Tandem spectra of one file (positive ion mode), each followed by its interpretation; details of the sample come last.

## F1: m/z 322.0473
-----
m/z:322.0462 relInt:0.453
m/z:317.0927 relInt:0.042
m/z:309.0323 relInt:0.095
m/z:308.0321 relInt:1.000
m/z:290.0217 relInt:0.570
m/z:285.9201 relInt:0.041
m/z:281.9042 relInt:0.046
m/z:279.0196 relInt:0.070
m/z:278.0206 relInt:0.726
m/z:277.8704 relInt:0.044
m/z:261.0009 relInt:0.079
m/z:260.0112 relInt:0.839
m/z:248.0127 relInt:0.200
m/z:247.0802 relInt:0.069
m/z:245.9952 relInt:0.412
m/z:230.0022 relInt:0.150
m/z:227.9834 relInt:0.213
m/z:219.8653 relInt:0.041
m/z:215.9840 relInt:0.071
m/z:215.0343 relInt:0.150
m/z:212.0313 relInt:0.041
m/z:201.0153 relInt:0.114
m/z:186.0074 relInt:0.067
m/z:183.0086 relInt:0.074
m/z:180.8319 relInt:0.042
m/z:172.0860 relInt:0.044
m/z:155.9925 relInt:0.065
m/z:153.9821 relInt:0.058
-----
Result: Tentative formulas, best first: C13H12N3O5S+, score 0.09. Mass differences fit CH4O to 290.0217. Eluted at 64 s.

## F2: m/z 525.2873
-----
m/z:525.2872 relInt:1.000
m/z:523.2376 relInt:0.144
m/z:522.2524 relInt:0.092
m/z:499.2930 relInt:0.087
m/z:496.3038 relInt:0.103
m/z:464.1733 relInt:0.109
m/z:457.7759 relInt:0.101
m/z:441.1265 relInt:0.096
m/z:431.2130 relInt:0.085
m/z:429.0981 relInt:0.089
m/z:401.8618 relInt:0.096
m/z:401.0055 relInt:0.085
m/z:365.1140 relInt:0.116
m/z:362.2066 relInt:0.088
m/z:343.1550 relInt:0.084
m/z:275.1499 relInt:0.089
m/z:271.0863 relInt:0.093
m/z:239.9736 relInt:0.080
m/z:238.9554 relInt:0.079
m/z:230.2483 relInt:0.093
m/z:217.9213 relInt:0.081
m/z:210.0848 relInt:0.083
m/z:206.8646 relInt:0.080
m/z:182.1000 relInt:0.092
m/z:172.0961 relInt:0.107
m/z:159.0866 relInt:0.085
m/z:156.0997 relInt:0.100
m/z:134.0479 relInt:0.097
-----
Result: Best ion formula, uncertain: C22H46NaO12+. Another ion of the same compound would help confirm this. Eluted at 92 s.

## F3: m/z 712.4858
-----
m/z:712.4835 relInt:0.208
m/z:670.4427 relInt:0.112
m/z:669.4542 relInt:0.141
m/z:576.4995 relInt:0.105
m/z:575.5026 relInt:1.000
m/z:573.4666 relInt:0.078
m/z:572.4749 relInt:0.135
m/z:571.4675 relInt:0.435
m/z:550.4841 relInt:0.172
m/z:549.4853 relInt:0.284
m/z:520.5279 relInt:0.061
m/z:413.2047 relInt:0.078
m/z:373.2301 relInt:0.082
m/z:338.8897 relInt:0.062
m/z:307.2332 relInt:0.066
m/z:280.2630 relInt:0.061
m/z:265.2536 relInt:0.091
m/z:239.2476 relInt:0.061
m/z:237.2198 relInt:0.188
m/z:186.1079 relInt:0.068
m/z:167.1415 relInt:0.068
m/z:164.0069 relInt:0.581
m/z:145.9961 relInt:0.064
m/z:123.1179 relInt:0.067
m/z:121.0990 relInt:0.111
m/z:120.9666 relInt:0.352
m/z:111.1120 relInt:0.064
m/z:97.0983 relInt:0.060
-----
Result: C37H72NNaO8P+; most likely C37H72NO8P as [M+Na]+. No structure assigned. Class: Glycerophospholipids. Eluted at 174 s.
Assigned peaks: m/z 123.1179 C9H15+; m/z 145.9961 C2H6NNaO3P+; m/z 164.0069 C2H8NNaO4P+; m/z 265.2536 C18H33O+; m/z 413.2047 C19H35NaO6P+; m/z 571.4675 C35H64NaO4+ loss of C2H8NO4P; m/z 575.5026 C35H68NaO4+ loss of C2H4NO4P; m/z 669.4542 C35H67NaO8P+ loss of C2H5N; m/z 670.4427 C34H66NNaO8P+ loss of C3H6; m/z 712.4835 C37H72NNaO8P+ precursor

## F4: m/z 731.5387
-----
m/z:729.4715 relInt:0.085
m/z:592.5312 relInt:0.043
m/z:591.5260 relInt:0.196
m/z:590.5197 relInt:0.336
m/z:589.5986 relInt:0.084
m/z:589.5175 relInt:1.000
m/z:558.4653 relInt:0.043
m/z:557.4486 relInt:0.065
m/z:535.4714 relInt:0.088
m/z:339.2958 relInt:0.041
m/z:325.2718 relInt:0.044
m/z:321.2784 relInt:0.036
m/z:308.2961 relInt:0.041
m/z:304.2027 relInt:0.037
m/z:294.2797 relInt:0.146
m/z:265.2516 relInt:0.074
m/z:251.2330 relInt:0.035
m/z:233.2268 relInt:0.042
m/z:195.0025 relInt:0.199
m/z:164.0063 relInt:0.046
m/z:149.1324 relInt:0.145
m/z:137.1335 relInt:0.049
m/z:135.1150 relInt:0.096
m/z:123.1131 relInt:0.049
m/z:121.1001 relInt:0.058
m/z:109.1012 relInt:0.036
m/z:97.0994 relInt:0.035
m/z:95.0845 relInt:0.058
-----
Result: Best ion formula, uncertain: C40H77NO8P+. Eluted at 634 s.

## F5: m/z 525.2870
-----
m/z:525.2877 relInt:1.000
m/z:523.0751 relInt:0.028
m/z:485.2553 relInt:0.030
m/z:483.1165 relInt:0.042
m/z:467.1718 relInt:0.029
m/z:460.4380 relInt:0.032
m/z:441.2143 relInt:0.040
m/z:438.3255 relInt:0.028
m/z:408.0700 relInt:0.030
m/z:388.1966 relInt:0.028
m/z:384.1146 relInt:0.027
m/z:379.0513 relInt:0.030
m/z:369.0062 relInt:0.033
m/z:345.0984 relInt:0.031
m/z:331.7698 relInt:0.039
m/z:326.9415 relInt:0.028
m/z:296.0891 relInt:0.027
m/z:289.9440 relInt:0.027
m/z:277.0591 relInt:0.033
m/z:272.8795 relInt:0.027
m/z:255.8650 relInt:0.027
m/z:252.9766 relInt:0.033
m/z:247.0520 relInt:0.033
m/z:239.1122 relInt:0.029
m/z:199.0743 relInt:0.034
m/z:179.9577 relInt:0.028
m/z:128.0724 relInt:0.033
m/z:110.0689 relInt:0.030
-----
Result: Best ion formula, uncertain: C22H46NaO12+. Another ion of the same compound would help confirm this. Eluted at 806 s.

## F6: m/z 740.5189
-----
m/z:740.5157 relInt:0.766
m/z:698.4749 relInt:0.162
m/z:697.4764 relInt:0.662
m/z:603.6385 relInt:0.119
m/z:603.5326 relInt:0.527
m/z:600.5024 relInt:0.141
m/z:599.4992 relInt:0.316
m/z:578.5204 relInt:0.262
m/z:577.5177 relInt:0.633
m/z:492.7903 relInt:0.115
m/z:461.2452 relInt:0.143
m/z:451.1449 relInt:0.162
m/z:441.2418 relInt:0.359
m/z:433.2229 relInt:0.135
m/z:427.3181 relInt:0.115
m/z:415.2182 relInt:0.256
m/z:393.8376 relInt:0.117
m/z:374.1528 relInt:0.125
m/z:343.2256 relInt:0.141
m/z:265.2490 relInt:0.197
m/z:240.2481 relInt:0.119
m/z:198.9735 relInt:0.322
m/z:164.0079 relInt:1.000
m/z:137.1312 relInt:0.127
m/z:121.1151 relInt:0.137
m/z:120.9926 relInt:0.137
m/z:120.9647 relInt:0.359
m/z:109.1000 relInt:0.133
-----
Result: Best ion formula, uncertain: C39H76NNaO8P+. Eluted at 893 s.
Assigned peaks: m/z 164.0079 C2H8NNaO4P+; m/z 265.2490 C16H34NaO+; m/z 599.4992 C37H68NaO4+ loss of C2H8NO4P; m/z 603.5326 C37H72NaO4+ loss of C2H4NO4P; m/z 697.4764 C37H71NaO8P+ loss of C2H5N; m/z 698.4749 C36H70NNaO8P+ loss of C3H6; m/z 740.5157 C39H76NNaO8P+ precursor
Candidates for C39H76NO8P [M+Na]+, with the chance of each: 12% 1-oleoyl-3-palmitoyl-rac-glycero-2-phosphoethanolamine, CCCCCCCCC=CCCCCCCCC(=O)OCC(COC(=O)CCCCCCCCCCCCCCC)OP(=O)(O)OCCN; 88% not listed

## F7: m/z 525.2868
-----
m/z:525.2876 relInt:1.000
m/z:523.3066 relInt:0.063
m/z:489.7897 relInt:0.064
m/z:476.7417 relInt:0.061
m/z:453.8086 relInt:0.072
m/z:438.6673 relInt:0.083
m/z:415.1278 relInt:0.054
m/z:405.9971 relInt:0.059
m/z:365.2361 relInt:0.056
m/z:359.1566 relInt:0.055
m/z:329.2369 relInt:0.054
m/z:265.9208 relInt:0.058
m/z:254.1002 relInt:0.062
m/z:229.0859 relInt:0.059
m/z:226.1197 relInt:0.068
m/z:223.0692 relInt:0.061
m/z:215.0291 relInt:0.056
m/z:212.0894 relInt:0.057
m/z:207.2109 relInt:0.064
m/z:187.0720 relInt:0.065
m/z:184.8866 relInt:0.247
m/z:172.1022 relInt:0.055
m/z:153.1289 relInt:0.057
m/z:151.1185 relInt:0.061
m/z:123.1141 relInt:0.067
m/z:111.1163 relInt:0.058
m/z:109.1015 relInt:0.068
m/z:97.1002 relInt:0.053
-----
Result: Low-mass fragments fit 111.1163 C8H15+, 97.1002 C7H13+. Eluted at 905 s.

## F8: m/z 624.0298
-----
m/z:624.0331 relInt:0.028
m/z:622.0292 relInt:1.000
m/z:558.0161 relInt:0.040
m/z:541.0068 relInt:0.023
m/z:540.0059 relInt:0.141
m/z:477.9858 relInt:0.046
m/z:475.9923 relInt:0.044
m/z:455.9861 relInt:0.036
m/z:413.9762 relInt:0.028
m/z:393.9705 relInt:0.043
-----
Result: Likely inorganic or metal-containing ion. Eluted at 936 s.

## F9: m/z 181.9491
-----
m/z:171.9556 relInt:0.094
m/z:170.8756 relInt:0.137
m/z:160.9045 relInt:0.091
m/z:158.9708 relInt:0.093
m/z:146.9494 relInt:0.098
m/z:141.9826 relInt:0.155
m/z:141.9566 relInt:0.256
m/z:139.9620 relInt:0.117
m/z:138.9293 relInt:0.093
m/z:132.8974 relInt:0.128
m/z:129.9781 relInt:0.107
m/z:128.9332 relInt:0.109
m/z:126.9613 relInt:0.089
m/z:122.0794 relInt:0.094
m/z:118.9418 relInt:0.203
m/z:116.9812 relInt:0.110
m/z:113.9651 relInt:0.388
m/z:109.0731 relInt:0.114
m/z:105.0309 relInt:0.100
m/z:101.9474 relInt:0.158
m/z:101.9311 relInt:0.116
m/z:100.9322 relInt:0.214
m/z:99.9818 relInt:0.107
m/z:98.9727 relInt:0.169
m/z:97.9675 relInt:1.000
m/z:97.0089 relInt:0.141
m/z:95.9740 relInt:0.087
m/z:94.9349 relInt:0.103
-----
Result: Likely inorganic or metal-containing ion. A better scan would help confirm this. Eluted at 973 s.

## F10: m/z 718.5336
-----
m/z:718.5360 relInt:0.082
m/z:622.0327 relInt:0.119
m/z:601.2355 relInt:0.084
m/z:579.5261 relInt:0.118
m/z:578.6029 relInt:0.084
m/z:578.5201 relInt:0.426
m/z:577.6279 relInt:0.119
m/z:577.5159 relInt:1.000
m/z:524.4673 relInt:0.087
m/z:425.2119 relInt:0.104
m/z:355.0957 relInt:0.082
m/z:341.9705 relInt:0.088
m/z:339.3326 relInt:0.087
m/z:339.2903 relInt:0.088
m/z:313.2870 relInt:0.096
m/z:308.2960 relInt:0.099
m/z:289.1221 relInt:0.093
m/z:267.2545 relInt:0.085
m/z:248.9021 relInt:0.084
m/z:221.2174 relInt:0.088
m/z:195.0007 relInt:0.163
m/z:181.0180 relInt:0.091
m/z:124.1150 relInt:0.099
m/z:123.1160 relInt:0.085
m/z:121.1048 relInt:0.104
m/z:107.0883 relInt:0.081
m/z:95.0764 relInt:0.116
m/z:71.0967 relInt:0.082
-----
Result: Best ion formula, uncertain: C39H77NO8P+. Class: Glycerophospholipids. Eluted at 1088 s.
Assigned peaks: m/z 123.1160 C9H15+; m/z 308.2960 C20H38NO+; m/z 313.2870 C23H37+; m/z 339.2903 C21H39O3+; m/z 524.4673 C32H62NO4+ loss of C7H15O4P; m/z 577.5159 C37H69O4+ loss of C2H8NO4P; m/z 718.5360 C39H77NO8P+ precursor

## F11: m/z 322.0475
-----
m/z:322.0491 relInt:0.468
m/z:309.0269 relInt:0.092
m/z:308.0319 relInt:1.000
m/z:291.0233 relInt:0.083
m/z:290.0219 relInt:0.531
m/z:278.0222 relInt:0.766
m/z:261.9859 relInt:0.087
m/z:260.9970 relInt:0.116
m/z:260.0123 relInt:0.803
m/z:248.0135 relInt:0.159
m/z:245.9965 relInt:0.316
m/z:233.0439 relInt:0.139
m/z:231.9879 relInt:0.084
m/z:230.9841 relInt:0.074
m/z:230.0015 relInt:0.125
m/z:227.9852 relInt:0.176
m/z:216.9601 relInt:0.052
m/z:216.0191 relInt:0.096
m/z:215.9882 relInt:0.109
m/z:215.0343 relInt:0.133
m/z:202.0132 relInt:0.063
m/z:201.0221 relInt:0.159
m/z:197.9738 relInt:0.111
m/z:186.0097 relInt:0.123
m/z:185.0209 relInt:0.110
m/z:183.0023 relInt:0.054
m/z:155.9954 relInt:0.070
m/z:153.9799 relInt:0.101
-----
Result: Tentative formulas, best first: C13H12N3O5S+, score 0.12. Mass differences fit CH4O to 290.0219. Eluted at 1090 s.

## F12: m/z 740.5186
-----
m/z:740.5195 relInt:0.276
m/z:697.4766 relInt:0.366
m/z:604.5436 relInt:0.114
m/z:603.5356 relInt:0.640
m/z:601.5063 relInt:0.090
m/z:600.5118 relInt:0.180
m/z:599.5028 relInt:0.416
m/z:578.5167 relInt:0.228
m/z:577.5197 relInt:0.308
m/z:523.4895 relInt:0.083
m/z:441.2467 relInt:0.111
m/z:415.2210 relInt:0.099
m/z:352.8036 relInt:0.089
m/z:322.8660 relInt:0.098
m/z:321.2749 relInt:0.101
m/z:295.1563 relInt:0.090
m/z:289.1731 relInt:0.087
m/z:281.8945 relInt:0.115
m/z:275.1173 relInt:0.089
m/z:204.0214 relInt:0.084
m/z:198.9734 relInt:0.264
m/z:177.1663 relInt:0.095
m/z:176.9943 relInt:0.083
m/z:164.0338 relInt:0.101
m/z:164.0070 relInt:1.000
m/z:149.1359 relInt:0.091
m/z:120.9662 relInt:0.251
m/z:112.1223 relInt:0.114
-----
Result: C39H76NNaO8P+; most likely C39H76NO8P as [M+Na]+. No structure assigned. Class: Glycerophospholipids. Eluted at 1140 s.
Assigned peaks: m/z 164.0070 C2H8NNaO4P+; m/z 321.2749 C19H38NaO2+; m/z 599.5028 C37H68NaO4+ loss of C2H8NO4P; m/z 603.5356 C37H72NaO4+ loss of C2H4NO4P; m/z 604.5436 C35H75NO4P+ loss of C4HNaO4; m/z 697.4766 C37H71NaO8P+ loss of C2H5N; m/z 740.5195 C39H76NNaO8P+ precursor

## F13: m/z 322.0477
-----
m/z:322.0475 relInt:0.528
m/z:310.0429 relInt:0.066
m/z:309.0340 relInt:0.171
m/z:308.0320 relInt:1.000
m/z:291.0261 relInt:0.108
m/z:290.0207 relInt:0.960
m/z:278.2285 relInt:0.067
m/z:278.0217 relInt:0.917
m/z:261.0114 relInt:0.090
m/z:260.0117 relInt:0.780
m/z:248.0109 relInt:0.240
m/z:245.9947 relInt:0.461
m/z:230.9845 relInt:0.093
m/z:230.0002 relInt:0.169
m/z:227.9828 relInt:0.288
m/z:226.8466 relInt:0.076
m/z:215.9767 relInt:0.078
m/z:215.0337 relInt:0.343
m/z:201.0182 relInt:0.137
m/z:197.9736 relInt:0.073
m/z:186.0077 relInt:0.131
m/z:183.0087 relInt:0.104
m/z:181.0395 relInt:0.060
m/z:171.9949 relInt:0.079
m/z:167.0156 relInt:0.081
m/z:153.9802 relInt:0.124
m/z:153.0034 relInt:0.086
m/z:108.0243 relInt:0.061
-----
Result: Tentative formulas, best first: C13H12N3O5S+, score 0.18. Mass differences fit CH4O to 290.0207. Eluted at 1191 s.

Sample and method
MS platform: maXis
This injection: run type: blank
Project: Cave Bacteria Metabolic Profiling
Accession: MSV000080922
